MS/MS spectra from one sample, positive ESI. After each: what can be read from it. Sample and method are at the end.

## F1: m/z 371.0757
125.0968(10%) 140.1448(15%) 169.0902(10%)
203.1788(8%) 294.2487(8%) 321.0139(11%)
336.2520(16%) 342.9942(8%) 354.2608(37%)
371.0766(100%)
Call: Tentative composition C17H16NaO8+. This ion alone may not settle the call. Eluted at 492 s.

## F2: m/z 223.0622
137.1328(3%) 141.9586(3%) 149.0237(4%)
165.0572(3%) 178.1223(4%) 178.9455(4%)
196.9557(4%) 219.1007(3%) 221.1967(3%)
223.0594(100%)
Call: Tentative composition C11H11O5+. This scan alone may not settle the call. Eluted at 500 s.

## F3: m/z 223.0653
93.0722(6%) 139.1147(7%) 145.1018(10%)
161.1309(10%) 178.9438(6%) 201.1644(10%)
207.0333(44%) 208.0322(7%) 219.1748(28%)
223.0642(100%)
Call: Reads as metal adduct ion. This scan alone may not settle the call. Eluted at 458 s.

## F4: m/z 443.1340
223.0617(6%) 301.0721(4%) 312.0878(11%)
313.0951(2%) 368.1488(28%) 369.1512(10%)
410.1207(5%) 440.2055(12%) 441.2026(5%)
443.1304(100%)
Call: Tentative composition C21H24NaO9+. This ion alone may not settle the call. Eluted at 456 s.

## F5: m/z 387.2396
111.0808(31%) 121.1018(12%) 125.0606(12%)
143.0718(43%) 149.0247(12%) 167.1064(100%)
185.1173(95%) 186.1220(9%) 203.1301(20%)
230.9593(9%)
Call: Tentative composition C20H35O7+. This scan alone may not settle the call. Eluted at 453 s.
Fragment ions: 111.0808 = C7H11O+; 121.1018 = C9H13+; 125.0606 = C7H9O2+; 167.1064 = C10H15O2+; 185.1173 = C10H17O3+

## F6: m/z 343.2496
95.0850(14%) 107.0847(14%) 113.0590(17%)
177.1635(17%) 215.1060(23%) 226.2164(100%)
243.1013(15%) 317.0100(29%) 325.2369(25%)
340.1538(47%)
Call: Tentative composition C19H35O5+. Much of the strong signal is not assigned to this ion. Eluted at 482 s.

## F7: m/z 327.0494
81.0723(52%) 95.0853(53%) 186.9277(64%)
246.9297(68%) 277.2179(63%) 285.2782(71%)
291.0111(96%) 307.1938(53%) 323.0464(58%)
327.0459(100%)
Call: Fragments with one fitting formula: 95.0853 C7H11+. No confident formula. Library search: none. Eluted at 473 s.

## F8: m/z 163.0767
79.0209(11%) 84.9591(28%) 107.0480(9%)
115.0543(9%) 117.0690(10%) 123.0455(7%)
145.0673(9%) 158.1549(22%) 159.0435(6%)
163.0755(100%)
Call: Tentative composition C10H11O2+. Eluted at 466 s.

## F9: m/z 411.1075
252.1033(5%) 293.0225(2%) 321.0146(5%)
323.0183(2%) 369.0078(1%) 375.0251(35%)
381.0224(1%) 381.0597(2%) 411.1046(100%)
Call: Composition C20H20NaO8+; not identified further. This ion alone may not settle the call. Eluted at 494 s.

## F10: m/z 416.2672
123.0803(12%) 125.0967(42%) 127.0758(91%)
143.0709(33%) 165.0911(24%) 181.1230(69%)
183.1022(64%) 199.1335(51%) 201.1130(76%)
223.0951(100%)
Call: Composition C21H38NO7+; not identified further. Class: Carboxylic acids and derivatives. Eluted at 505 s.
Fragment ions: 123.0803 = C8H11O+; 125.0967 = C8H13O+; 127.0758 = C7H11O2+; 143.0709 = C7H11O3+; 165.0911 = C10H13O2+; 181.1230 = C11H17O2+; 183.1022 = C10H15O3+; 199.1335 = C11H19O3+; 201.1130 = C10H17O4+

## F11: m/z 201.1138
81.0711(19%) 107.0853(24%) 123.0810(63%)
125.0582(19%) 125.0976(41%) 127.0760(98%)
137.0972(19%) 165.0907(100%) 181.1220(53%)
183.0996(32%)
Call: Tentative composition C10H17O4+. This scan alone may not settle the call. Eluted at 507 s.
Fragment ions: 107.0853 = C8H11+ (loss of C2H6O4); 123.0810 = C8H11O+ (loss of C2H6O3); 127.0760 = C7H11O2+ (loss of C3H6O2); 137.0972 = C9H13O+ (loss of CH2O2 + H2O); 165.0907 = C10H13O2+ (loss of 2 H2O)

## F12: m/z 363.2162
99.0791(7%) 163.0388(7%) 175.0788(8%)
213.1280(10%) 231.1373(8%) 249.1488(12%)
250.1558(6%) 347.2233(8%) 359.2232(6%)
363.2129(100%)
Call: Composition C19H32NaO5+; not identified further. This ion alone may not settle the call. Eluted at 490 s.

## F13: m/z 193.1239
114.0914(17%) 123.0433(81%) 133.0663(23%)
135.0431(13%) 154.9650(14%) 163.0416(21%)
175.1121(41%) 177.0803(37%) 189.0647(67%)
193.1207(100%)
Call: Losses from the precursor: H2O to 175.1121. No confident formula. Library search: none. Eluted at 463 s.

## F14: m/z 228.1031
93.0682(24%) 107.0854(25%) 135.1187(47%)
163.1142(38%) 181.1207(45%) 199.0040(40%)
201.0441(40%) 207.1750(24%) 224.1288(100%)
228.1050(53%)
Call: Fragments with one fitting formula: 107.0854 C8H11+. No confident formula. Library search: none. Eluted at 509 s.

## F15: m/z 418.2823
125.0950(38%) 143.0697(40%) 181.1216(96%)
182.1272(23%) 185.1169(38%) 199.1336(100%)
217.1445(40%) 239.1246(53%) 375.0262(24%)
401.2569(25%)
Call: Composition C21H40NO7+; not identified further. This ion alone may not settle the call. Eluted at 501 s.

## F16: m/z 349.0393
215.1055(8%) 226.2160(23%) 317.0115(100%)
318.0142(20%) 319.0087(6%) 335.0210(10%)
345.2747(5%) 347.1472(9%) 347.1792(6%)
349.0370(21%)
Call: Tentative composition C16H13O7S+. This ion alone may not settle the call. Eluted at 482 s.
Fragment ions: 317.0115 = C15H9O6S+ (loss of CH4O); 335.0210 = C15H11O7S+ (loss of CH2); 349.0370 = precursor

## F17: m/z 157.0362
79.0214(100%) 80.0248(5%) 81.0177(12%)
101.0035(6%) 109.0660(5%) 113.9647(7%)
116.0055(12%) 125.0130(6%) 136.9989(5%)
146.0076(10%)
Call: Composition C4H13O2S2+; not identified further. This scan alone may not settle the call. Eluted at 473 s.
Fragment ions: 79.0214 = C2H7OS+ (loss of C2H6OS)

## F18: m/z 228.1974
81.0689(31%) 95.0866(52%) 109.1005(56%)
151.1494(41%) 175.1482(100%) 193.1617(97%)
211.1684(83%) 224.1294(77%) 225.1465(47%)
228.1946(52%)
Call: No confident formula. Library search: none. Eluted at 467 s.

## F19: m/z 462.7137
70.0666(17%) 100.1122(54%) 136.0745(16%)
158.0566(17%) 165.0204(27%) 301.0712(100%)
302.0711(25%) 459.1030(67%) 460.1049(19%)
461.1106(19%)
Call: Fragments with one fitting formula: 100.1122 C6H14N+. No confident formula. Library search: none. Eluted at 449 s.

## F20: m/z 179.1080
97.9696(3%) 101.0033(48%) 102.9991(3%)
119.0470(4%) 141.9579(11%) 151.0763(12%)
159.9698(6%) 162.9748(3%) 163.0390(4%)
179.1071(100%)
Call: Tentative composition C11H15O2+. This scan alone may not settle the call. Eluted at 493 s.

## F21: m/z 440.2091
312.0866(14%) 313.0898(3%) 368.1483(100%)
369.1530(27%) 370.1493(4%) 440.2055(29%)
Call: Tentative formulas, best first: C25H30NO6+ 0.63. Under C25H30NO6+: fragment formulas: 368.1483 C21H22NO5+, 312.0866 C17H14NO5+. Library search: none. Eluted at 439 s.

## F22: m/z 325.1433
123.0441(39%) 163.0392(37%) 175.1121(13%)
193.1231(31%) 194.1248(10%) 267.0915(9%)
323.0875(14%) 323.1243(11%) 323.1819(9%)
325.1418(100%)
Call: [M+Na]+ of C18H22O4; a weak lead is Nordihydroguaiaretic acid, CC(Cc1ccc(O)c(O)c1)C(C)Cc1ccc(O)c(O)c1 or something close to it. This ion alone may not settle the call. Eluted at 462 s.
Fragment ions: 123.0441 = C7H7O2+; 163.0392 = C9H7O3+ (loss of C9H15NaO); 175.1121 = C12H15O+ (loss of C6H7NaO3); 193.1231 = C12H17O2+ (loss of C6H5NaO2); 325.1418 = precursor

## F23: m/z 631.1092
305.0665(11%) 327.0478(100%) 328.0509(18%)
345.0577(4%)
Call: Tentative composition C30H24NaO14+. Eluted at 472 s.
Fragment ions: 305.0665 = C15H13O7+; 327.0478 = C15H12NaO7+

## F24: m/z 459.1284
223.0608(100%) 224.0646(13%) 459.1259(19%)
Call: Tentative composition C21H24NaO10+. Eluted at 499 s.
Fragment ions: 223.0608 = C11H11O5+; 459.1259 = precursor

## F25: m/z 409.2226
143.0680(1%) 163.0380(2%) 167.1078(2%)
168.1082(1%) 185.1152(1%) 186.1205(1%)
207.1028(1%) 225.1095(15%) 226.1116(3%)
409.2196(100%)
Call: Tentative composition C20H34NaO7+. This ion alone may not settle the call. Eluted at 458 s.
Fragment ions: 143.0680 = C5H12NaO3+; 167.1078 = C10H15O2+; 185.1152 = C8H18NaO3+; 207.1028 = C12H15O3+; 225.1095 = C10H18NaO4+ (loss of C10H16O3); 409.2196 = precursor

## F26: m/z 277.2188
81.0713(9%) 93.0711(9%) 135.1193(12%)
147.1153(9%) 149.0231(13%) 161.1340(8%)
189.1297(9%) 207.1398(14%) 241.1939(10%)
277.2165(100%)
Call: Composition C18H29O2+; not identified further. Eluted at 464 s.

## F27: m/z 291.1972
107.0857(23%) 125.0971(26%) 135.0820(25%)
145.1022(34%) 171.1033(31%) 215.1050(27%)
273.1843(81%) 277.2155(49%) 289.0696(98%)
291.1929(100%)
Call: Losses from the precursor: H2O to 273.1843. Fragments with one fitting formula: 145.1022 C11H13+, 125.0971 C8H13O+, 107.0857 C8H11+. No confident formula. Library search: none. Eluted at 491 s.

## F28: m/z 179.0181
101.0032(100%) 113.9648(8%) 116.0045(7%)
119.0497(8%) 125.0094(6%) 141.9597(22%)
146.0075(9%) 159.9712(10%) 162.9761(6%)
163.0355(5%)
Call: Composition C4H12NaO2S2+; not identified further. This scan alone may not settle the call. Eluted at 503 s.
Fragment ions: 101.0032 = C2H6NaOS+ (loss of C2H6OS); 125.0094 = C3H9OS2+ (loss of CH3NaO)

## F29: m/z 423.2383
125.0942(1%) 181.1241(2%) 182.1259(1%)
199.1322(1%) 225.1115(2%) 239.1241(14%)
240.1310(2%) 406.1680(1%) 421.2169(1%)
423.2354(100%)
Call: Composition C21H36NaO7+; not identified further. This scan alone may not settle the call. Eluted at 501 s.

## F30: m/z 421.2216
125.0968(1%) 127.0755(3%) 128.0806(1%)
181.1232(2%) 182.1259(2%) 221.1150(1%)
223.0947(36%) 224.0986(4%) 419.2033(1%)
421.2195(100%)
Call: [M+Na]+ of C21H34O7; a weak lead is CCC(CC1CCC(C(C)C(=O)O)O1)OC(=O)C(C)C1CCC(CC(C)=O)O1 or something close to it. Eluted at 503 s.
Chance of each structure for C21H34O7 [M+Na]+: CCC(CC1CCC(C(C)C(=O)O)O1)OC(=O)C(C)C1CCC(CC(C)=O)O1, p=30%; none of these, p=70%
Fragment ions: 127.0755 = C7H11O2+; 181.1232 = C11H17O2+; 223.0947 = C10H16NaO4+ (loss of C11H18O3); 421.2195 = precursor

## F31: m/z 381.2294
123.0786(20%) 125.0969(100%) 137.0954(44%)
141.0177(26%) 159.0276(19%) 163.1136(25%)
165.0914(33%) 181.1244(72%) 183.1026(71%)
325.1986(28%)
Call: Composition C21H33O6+; not identified further. Eluted at 508 s.

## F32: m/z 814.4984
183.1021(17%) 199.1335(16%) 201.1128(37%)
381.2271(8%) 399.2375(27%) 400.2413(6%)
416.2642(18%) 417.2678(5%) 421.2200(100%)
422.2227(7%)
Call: Ion C42H72NO14+, likely [M+NH4]+ of C42H68O14; structure open. Eluted at 508 s.
Fragment ions: 183.1021 = C10H15O3+; 199.1335 = C11H19O3+; 201.1128 = C10H17O4+; 381.2271 = C21H33O6+; 399.2375 = C21H35O7+; 416.2642 = C21H38NO7+

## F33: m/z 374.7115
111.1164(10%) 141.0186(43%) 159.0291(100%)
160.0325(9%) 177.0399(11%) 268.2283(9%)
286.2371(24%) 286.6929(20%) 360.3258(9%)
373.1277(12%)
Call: Fragments with one fitting formula: 111.1164 C8H15+. No confident formula. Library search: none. Eluted at 510 s.

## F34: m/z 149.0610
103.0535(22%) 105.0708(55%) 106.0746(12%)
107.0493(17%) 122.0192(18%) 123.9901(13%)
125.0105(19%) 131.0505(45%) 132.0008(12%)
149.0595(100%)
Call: Tentative composition C9H9O2+. Eluted at 471 s.

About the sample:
Acquired on: Maxis II HD Bruker q-TOF
Study design: A spectral library dataset of NIH natural products plate 15 acquired with different MS/MS precursor filtering (isolation) windows from 0.5 to 10 Da. The design tests how window width affects acquisition; blanks are included.
Sample: method: filtering window 9 Da; material: NIH natural products library plate 15
Project: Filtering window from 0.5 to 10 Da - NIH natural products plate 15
Tags: Spectral libraries, Filtering windows, NIH
